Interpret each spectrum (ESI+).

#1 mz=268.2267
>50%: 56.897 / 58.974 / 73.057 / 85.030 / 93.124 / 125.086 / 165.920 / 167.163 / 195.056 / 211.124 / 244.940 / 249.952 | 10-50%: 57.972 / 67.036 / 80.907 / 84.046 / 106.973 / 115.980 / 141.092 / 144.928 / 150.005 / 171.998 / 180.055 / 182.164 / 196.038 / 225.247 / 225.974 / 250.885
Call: Best ion formula, uncertain: C16H30NO2+. Some main peaks are unassigned, so the spectrum may be mixed. Retention 0.7 min.

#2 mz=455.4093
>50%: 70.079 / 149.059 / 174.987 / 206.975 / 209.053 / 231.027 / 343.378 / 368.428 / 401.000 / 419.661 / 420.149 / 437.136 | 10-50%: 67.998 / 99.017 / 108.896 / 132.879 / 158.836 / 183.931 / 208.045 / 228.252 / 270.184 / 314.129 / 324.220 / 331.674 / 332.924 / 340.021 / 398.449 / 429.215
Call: Best ion formula, uncertain: C28H55O4+. Some main peaks are unassigned, so the spectrum may be mixed. Retention 0.7 min.

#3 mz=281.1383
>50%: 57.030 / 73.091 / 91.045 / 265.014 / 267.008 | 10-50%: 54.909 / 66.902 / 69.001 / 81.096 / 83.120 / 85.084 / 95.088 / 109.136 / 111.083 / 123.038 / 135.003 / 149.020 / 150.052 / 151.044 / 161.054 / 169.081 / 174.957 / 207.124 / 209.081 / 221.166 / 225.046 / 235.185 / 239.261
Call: Best ion formula, uncertain: C15H21O5+. Some main peaks are unassigned, so the spectrum may be mixed. Retention 0.7 min.

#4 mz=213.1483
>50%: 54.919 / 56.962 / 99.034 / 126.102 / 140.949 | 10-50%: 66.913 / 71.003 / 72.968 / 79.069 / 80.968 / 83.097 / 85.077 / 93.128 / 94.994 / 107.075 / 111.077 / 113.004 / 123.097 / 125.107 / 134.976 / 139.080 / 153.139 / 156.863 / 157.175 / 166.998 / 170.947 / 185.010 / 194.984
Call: Unassigned. Retention 0.7 min.

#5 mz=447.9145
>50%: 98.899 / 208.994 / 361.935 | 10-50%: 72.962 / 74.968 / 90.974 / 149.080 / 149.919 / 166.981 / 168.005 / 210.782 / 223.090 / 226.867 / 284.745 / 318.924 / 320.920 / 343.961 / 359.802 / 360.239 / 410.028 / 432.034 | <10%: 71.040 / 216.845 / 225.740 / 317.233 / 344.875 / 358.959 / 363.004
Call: Likely inorganic or metal-containing ion. Retention 0.7 min.

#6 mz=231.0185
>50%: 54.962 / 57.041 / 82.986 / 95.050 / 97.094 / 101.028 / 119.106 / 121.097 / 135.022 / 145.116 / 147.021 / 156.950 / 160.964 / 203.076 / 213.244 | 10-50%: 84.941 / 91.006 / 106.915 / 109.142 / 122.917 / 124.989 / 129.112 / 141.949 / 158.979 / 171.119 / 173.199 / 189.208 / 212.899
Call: No annotation. Retention 0.8 min.

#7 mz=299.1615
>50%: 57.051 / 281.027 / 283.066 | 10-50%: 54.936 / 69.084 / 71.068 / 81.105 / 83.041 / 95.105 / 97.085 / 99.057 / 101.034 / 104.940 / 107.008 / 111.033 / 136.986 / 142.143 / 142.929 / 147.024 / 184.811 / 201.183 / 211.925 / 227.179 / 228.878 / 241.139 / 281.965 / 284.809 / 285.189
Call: Mass differences fit H3PO4 to 201.183. Retention 0.8 min.

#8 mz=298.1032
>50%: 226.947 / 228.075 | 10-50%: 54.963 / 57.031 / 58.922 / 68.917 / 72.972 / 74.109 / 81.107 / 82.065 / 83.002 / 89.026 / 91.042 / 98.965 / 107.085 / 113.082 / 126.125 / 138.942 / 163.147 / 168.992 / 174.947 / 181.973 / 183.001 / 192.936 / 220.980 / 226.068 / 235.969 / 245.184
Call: No confident match or formula. Retention 0.8 min.

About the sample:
Species: Homo sapiens
Acquired on: Orbitrap Eclipse
Sample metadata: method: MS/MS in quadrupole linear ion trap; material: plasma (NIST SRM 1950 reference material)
Dataset: Maximizing MS/MS Acquisition for Lipidomics Using Capillary Separation and Orbitrap Tribrid Mass Spectrometer
MassIVE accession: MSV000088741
